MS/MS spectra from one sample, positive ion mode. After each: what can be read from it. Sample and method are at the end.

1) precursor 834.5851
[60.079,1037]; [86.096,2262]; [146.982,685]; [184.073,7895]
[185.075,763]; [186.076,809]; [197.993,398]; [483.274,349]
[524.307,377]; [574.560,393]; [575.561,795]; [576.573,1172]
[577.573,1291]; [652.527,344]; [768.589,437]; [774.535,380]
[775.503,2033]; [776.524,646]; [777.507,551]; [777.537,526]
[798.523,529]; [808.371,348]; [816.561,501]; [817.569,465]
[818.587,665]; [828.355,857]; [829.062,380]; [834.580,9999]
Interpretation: Tentative composition C44H85NO11P+. Confidence 0.59. It comes off at 14.6 min.
Assigned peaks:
  834.580 C44H85NO11P+ (precursor)
  577.573 C42H73+
  576.573 C38H74NO2+
  184.073 C5H15NO4P+
  86.096 C5H12N+

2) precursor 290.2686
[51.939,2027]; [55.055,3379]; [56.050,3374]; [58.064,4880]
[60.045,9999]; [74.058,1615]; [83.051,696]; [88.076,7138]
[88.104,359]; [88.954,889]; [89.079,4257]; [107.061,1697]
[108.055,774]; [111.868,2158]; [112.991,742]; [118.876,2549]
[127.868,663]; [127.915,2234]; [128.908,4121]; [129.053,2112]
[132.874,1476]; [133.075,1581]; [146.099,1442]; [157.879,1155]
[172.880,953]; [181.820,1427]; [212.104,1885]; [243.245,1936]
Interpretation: Tentative composition C16H36NO3+. Much of the strong signal is not assigned to this ion. It comes off at 14.7 min.

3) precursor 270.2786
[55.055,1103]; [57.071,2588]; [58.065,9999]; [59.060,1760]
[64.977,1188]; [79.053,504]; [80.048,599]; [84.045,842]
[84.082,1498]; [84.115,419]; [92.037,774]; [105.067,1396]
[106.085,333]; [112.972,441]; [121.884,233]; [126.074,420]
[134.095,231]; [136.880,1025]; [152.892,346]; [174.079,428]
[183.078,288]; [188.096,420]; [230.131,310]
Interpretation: Tentative composition C17H36NO+. Confidence 0.55. It comes off at 14.7 min.
Assigned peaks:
  58.065 C3H8N+
  57.071 C4H9+
  55.055 C4H7+

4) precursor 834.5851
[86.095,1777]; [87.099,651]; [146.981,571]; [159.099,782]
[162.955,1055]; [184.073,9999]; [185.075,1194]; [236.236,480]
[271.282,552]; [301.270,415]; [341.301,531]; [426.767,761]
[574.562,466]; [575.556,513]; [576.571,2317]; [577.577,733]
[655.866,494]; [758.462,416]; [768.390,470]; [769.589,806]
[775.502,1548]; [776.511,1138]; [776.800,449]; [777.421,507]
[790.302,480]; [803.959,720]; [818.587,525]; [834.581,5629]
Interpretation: Tentative composition C44H85NO11P+. Confidence 0.81. It comes off at 14.7 min.
Assigned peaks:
  834.581 C44H85NO11P+ (precursor)
  776.511 C40H75NO11P+ (C4H10 lost)
  576.571 C38H74NO2+
  575.556 C42H71+
  184.073 C5H15NO4P+

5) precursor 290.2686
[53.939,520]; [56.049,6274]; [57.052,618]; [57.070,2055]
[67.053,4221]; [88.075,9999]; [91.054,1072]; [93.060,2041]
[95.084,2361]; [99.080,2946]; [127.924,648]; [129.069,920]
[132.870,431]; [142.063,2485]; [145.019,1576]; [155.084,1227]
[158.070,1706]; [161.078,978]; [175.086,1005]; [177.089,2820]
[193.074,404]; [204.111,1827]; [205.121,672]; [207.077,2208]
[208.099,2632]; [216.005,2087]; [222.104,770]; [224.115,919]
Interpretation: Tentative composition C16H36NO3+. A better scan would help confirm this. It comes off at 14.7 min.

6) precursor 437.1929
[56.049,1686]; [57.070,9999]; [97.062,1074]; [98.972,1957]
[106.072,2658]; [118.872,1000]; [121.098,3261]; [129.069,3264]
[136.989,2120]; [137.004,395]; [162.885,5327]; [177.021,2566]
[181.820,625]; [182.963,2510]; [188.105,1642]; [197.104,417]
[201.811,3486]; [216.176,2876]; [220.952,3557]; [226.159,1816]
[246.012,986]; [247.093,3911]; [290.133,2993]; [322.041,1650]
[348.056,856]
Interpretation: Tentative composition C24H30NaO6+. A better scan would help confirm this. Much of the strong signal is not assigned to this ion. It comes off at 14.7 min.

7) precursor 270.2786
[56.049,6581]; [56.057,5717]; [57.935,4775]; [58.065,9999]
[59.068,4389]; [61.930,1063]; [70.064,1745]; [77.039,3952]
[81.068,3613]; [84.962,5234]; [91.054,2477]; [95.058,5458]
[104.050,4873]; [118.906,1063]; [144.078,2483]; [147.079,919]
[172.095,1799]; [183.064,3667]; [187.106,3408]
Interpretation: The ion is C17H36NO+. A better scan would help confirm this. Much of the strong signal is not assigned to this ion. It comes off at 14.6 min.

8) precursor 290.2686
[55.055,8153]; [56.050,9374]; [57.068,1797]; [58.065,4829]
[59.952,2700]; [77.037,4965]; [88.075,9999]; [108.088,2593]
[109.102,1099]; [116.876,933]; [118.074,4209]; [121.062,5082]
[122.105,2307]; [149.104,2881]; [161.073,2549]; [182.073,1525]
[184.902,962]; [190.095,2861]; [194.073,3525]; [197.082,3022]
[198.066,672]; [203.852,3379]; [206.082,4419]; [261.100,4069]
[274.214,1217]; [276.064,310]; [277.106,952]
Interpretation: Tentative composition C16H36NO3+. Much of the strong signal is not assigned to this ion. It comes off at 14.8 min.

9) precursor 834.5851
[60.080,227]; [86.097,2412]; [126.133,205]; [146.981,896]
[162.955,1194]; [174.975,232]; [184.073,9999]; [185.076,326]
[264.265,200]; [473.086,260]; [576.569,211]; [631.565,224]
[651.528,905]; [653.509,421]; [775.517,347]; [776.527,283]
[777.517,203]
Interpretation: Tentative composition C44H85NO11P+. A better scan would help confirm this. Confidence 0.79. It comes off at 14.6 min.
Assigned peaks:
  184.073 C5H15NO4P+
  86.097 C5H12N+

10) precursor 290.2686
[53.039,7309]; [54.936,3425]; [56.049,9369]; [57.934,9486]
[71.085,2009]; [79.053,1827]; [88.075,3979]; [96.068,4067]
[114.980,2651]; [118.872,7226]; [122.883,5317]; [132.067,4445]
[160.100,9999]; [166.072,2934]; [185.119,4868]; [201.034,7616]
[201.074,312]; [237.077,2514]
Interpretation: The ion is C16H36NO3+. A better scan would help confirm this. Much of the strong signal is not assigned to this ion. It comes off at 14.7 min.

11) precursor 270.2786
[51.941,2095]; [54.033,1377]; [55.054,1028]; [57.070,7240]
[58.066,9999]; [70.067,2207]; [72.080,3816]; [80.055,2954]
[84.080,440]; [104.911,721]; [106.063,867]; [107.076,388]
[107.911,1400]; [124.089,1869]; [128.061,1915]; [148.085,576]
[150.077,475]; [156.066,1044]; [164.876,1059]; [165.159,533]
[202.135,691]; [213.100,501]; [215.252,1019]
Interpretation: Tentative composition C17H36NO+. Confidence 0.68. It comes off at 14.6 min.
Assigned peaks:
  84.080 C5H10N+ (C12H26O lost)
  72.080 C4H10N+ (C13H26O lost)
  58.066 C3H8N+
  57.070 C4H9+
  55.054 C4H7+
  54.033 C3H4N+
Chance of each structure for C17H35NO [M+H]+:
  4-tridecylmorpholine, CCCCCCCCCCCCCN1CCOCC1, p=0.11
  other, p=0.89

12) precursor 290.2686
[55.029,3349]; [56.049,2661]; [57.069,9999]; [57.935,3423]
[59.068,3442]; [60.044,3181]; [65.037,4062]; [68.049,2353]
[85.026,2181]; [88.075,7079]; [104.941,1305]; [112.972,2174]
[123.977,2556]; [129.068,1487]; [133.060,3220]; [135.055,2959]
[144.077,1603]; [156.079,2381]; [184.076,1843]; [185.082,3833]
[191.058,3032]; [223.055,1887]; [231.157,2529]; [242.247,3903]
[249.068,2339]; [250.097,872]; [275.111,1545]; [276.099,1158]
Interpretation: Tentative composition C16H36NO3+. Much of the strong signal is not assigned to this ion. It comes off at 14.8 min.

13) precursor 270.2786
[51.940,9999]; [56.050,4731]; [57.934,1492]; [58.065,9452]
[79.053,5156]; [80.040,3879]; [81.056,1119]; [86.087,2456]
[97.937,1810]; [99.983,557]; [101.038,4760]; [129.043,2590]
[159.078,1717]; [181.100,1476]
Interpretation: Tentative composition C17H36NO+. A better scan would help confirm this. Much of the strong signal is not assigned to this ion. It comes off at 14.7 min.

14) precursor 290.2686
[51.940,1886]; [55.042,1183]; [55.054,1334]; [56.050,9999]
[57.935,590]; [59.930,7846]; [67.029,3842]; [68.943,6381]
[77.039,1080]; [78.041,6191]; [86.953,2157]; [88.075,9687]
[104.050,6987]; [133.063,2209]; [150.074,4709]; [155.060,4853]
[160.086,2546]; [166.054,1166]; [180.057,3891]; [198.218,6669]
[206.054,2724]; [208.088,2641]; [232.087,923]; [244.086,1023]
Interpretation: Tentative composition C16H36NO3+. Much of the strong signal is not assigned to this ion. It comes off at 14.7 min.

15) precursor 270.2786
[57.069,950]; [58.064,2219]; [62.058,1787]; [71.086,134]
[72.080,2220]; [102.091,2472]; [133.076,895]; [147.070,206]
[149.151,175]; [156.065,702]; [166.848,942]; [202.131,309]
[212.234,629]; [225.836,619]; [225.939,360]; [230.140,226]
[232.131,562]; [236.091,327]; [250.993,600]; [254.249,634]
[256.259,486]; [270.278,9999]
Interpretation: Tentative composition C17H36NO+. It comes off at 14.7 min.

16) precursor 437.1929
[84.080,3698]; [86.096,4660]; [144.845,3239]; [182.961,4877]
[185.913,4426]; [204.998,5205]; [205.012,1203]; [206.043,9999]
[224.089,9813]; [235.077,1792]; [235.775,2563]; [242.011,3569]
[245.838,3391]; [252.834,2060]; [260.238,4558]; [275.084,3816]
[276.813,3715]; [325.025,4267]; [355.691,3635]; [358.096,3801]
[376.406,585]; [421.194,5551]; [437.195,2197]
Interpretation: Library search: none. No confident formula. Fragments with one fitting formula: 86.096 C5H12N+, 84.080 C5H10N+. Commonly read as 86.096 (leucine or isoleucine immonium), 84.080 (lysine or pipecolate immonium), though other structures fit. It comes off at 14.7 min.

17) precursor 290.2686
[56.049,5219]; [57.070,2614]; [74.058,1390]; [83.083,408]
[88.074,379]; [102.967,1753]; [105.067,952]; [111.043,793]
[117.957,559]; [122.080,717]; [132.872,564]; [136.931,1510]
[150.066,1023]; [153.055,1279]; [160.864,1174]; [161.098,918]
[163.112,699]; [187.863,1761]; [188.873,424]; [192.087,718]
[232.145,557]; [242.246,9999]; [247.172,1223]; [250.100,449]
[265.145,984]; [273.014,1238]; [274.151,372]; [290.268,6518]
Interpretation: The ion is C16H36NO3+. A better scan would help confirm this. It comes off at 14.7 min.

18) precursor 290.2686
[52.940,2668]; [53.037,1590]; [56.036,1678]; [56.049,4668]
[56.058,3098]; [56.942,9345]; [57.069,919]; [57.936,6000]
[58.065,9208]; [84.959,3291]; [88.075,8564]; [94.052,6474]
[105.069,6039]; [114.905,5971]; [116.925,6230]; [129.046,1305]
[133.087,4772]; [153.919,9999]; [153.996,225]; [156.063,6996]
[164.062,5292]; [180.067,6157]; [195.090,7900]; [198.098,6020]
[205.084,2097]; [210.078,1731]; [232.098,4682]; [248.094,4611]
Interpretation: Tentative composition C16H36NO3+. Much of the strong signal is not assigned to this ion. It comes off at 14.7 min.

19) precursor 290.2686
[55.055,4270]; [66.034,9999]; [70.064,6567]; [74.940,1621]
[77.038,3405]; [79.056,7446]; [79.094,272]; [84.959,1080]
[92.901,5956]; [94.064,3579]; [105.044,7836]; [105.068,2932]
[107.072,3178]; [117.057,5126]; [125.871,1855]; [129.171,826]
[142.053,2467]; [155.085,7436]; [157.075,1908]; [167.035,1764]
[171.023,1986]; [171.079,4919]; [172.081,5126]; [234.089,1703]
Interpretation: Tentative composition C16H36NO3+. It comes off at 14.8 min.

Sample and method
Acquired on: 6545 Q-TOF LC/MS
Run details: run type: blank; method: Agilent 6545 Q-TOF LC/MS
Study: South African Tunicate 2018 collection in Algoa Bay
